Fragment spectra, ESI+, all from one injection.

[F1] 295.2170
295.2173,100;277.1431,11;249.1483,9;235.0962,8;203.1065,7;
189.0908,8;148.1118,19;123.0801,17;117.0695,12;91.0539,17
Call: Best ion formula, uncertain: C20H27N2+. The call may need more than this one scan. Elutes at 352 s.

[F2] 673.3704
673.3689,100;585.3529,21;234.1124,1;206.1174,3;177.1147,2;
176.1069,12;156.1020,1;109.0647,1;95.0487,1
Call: Tentative formulas, best first: C36H53N2O10+ (score 0.11, explains 100%). Elutes at 353 s.

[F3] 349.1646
349.1641,100 = C19H25O6+ (precursor);331.1537,58 = C19H23O5+ (H2O lost);317.0959,40;303.1587,44 = C18H23O4+ (CH2O2 lost);289.1432,29 = C17H21O4+ (C2H4O2 lost);
285.1482,32 = C18H21O3+ (CH2O2 + H2O lost);271.1326,26 = C17H19O3+ (C2H6O3 lost);243.1378,29 = C16H19O2+;243.1012,27 = C15H15O3+;229.1219,26 = C15H17O2+
Call: Likely formula C19H24O6 ([M+H]+, ion C19H25O6+). Elutes at 360 s.

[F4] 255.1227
223.0962,41 = C12H15O4+ (CH4O lost);209.1322,31;195.1167,28;195.1013,100 = C11H15O3+ (C2H4O2 lost);191.0700,43 = C11H11O3+ (C2H8O2 lost);
181.0856,22 = C10H13O3+ (C3H6O2 lost);177.0907,29 = C11H13O2+ (C2H6O3 lost);163.0751,98 = C10H11O2+ (C3H8O3 lost);135.0802,50 = C9H11O+;121.0645,38 = C8H9O+
Call: Likely formula C13H18O5 ([M+H]+, ion C13H19O5+). Elutes at 343 s.

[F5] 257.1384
225.1118,15 = C12H17O4+ (CH4O lost);207.1013,38 = C12H15O3+ (CH6O2 lost);197.1169,19 = C11H17O3+ (C2H4O2 lost);189.0907,22 = C12H13O2+ (CH8O3 lost);179.1063,100 = C11H15O2+ (C2H6O3 lost);
161.0958,46 = C11H13O+ (C2H8O4 lost);147.0801,16 = C10H11O+;133.1009,19 = C10H13+;119.0852,24 = C9H11+;111.0438,25 = C6H7O2+
Call: Likely formula C13H20O5 ([M+H]+, ion C13H21O5+). Elutes at 358 s.

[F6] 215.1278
215.1278,54 = C11H19O4+ (precursor);161.0961,23 = C11H13O+ (3 H2O lost);151.1118,50 = C10H15O+ (CH2O2 + H2O lost);133.1012,100 = C10H13+ (CH6O4 lost);109.1012,35 = C8H13+;
107.0855,18 = C8H11+;105.0699,21 = C8H9+;91.0542,30 = C7H7+;81.0698,13 = C6H9+;67.0542,20 = C5H7+
Call: Tentatively the lipid FA 11:2;O2 (C11H18O4, [M+H]+). Elutes at 345 s.

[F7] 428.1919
411.1648,62 = C20H27O9+ (NH3 lost);393.1897,29;393.1542,100 = C20H25O8+ (H2O + NH3 lost);379.1386,23 = C19H23O8+ (CH7NO lost);375.1440,38 = C20H23O7+ (2 H2O + NH3 lost);
365.1594,43 = C19H25O7+ (CH5NO2 lost);361.1277,21 = C19H21O7+ (CH9NO2 lost);351.1435,25 = C18H23O7+ (C2H7NO2 lost);347.1487,35 = C19H23O6+ (CH7NO3 lost);333.1331,24 = C18H21O6+ (C2H9NO3 lost)
Call: Likely formula C20H26O9 ([M+NH4]+, ion C20H30NO9+). A better scan would help confirm this. Elutes at 341 s.

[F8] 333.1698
333.1694,100 = C19H25O5+ (precursor);315.1586,40 = C19H23O4+ (H2O lost);315.1219,29;301.1181,52;287.1639,25 = C18H23O3+ (CH2O2 lost);
287.1274,30 = C17H19O4+ (C2H6O lost);273.1115,23 = C16H17O4+ (C3H8O lost);269.1534,23 = C18H21O2+ (CH2O2 + H2O lost);241.1219,24 = C16H17O2+ (C3H8O3 lost);227.1063,26 = C15H15O2+
Call: Ion formula C19H25O5+; adduct and structure open. Elutes at 360 s.

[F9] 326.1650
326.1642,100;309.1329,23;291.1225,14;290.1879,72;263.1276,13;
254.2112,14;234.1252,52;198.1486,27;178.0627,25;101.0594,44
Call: Losses from the precursor: HCl to 290.1879. By mass alone: 101.0594 C5H9O2+. Elutes at 354 s.

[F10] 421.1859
421.1851,100 = C22H29O8+ (precursor);403.1752,36 = C22H27O7+ (H2O lost);403.1389,18;385.1641,20 = C22H25O6+ (2 H2O lost);375.1807,14;
361.1645,13 = C20H25O6+ (C2H4O2 lost);357.1693,18 = C21H25O5+ (CH2O2 + H2O lost);343.1538,18 = C20H23O5+ (C2H6O3 lost);325.1431,13 = C20H21O4+ (C2H8O4 lost);297.1484,13 = C19H21O3+
Call: Likely formula C22H28O8 ([M+H]+, ion C22H29O8+). Elutes at 361 s.

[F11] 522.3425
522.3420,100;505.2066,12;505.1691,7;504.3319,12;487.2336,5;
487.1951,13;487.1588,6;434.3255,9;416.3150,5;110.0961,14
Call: Best ion formula, uncertain: C29H48NO7+. The call may need more than this one scan. Elutes at 360 s.

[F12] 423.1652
423.1642,100 = C21H27O9+ (precursor);405.1907,40;405.1543,52 = C21H25O8+ (H2O lost);387.1795,24;387.1440,31 = C21H23O7+ (2 H2O lost);
377.1594,30 = C20H25O7+ (CH2O2 lost);373.1278,27 = C20H21O7+ (CH6O2 lost);359.1488,33 = C20H23O6+ (CH2O2 + H2O lost);345.1329,33 = C19H21O6+ (C2H6O3 lost);327.1223,25 = C19H19O5+ (C2H8O4 lost)
Call: Likely formula C21H26O9 ([M+H]+, ion C21H27O9+). Elutes at 352 s.

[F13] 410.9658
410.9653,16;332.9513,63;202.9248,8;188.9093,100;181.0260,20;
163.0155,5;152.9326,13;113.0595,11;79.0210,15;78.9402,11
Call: Reads as inorganic or metal-containing ion. Elutes at 354 s.

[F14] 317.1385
317.1381,100 = C18H21O5+ (precursor);299.1275,32 = C18H19O4+ (H2O lost);271.1326,42 = C17H19O3+ (CH2O2 lost);257.1534,23;257.1285,48;
257.1164,27 = C16H17O3+ (C2H4O2 lost);243.1376,24 = C16H19O2+ (C2H2O3 lost);229.1219,29 = C15H17O2+ (C3H4O3 lost);225.1272,24 = C16H17O+ (C2H4O4 lost);211.1115,33 = C15H15O+
Call: Ion formula C18H21O5+; adduct and structure open. Elutes at 350 s.

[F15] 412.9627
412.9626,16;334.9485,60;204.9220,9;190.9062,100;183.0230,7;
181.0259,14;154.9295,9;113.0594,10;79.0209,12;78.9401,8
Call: Reads as inorganic or metal-containing ion. Elutes at 354 s.

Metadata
Instrument: Orbitrap Fusion Lumos
Preparation in this study: Solid-phase extracted (PPL) marine DOM and algal extracts, reversed-phase LC-MS/MS in positive mode on Orbitrap Fusion Lumos.
This injection: method: positive mode, MS2, Orbitrap Fusion Lumos; material: algal extract mixed with marine dissolved organic matter
Data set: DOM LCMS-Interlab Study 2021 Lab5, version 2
